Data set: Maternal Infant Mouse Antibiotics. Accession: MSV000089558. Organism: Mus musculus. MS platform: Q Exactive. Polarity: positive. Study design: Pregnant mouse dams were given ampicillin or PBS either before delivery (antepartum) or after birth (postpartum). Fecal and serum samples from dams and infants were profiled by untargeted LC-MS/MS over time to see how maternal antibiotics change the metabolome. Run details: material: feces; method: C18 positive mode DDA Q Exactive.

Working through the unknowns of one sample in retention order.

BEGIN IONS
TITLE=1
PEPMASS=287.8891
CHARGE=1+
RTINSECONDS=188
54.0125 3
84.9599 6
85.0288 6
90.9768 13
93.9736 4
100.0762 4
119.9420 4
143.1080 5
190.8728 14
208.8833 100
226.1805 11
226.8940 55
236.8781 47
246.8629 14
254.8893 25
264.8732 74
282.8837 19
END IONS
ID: Likely inorganic or metal-containing ion.

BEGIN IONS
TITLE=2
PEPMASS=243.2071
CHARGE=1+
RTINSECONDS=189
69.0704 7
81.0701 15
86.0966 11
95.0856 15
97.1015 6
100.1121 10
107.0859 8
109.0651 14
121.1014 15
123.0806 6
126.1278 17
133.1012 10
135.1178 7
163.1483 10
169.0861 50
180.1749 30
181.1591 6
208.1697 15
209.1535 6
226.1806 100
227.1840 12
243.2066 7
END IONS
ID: Tentative composition C13H27N2O2+. This ion alone may not settle the call.
Peak formulas, by exact mass: 69.0704: C5H9+ (C8H18N2O2 lost); 81.0701: C6H9+ (C7H18N2O2 lost); 86.0966: C5H12N+ (C8H15NO2 lost); 95.0856: C7H11+ (C6H16N2O2 lost); 97.1015: C7H13+ (C6H14N2O2 lost); 100.1121: C6H14N+ (C7H13NO2 lost); 107.0859: C8H11+ (C5H16N2O2 lost); 109.0651: C7H9O+ (C6H18N2O lost); 121.1014: C9H13+ (C4H14N2O2 lost); 123.0806: C8H11O+ (C5H16N2O lost); 126.1278: C8H16N+ (C5H11NO2 lost); 133.1012: C10H13+ (C3H14N2O2 lost); 135.1178: C10H15+ (C3H12N2O2 lost); 163.1483: C12H19+ (CH8N2O2 lost); 180.1749: C12H22N+ (CH5NO2 lost); 181.1591: C12H21O+ (CH6N2O lost); 208.1697: C13H22NO+ (H2O + NH3 lost); 226.1806: C13H24NO2+ (NH3 lost); 243.2066: C13H27N2O2+ (precursor)

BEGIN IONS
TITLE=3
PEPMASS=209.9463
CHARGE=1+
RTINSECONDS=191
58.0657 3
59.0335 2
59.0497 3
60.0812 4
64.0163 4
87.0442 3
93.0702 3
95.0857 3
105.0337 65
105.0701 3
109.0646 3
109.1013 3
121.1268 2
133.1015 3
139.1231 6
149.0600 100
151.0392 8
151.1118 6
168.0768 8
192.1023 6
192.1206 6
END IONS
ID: Unassigned.

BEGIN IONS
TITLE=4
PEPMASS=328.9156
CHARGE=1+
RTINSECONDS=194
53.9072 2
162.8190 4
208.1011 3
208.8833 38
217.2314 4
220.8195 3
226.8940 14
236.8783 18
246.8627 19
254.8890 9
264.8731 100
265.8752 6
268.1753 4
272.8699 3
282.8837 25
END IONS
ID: Likely inorganic or metal-containing ion.

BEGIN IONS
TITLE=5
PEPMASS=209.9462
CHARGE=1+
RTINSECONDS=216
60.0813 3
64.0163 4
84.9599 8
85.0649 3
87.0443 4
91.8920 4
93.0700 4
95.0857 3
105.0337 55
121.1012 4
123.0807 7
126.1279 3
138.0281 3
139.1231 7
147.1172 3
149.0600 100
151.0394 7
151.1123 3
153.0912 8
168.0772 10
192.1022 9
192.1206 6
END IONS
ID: Unassigned.

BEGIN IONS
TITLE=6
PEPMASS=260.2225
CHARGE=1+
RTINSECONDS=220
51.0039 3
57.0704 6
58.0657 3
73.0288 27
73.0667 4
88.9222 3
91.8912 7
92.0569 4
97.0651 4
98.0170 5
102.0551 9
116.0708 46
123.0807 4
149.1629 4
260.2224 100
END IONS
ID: [M+H]+ of C14H29NO3; a weak lead is CCCCCCCCCCNC(C(=O)O)C(C)O or something close to it.
Structure candidates for C14H29NO3 [M+H]+, most likely first: CCCCCCCCCCNC(C(=O)O)C(C)O, p=36%; CCCCCCCCC(C)NC(C(=O)O)C(C)O, p=5%; none of these, p=59%
Peak formulas, by exact mass: 57.0704: C4H9+; 58.0657: C3H8N+; 73.0288: C3H5O2+ (C11H25NO lost); 97.0651: C6H9O+ (C8H21NO2 lost); 102.0551: C4H8NO2+ (C10H22O lost); 116.0708: C5H10NO2+ (C9H20O lost); 123.0807: C8H11O+ (C6H19NO2 lost); 260.2224: C14H30NO3+ (precursor)

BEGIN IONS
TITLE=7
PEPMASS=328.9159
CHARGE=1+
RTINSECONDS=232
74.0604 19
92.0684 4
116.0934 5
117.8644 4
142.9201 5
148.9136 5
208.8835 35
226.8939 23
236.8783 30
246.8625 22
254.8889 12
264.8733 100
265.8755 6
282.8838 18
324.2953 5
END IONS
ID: Likely inorganic or metal-containing ion.

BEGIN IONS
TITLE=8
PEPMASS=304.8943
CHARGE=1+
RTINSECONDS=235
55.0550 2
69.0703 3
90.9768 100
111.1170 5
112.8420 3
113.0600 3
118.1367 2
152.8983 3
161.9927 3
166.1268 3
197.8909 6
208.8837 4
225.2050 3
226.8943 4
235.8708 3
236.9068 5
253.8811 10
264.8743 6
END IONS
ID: Likely inorganic or metal-containing ion.
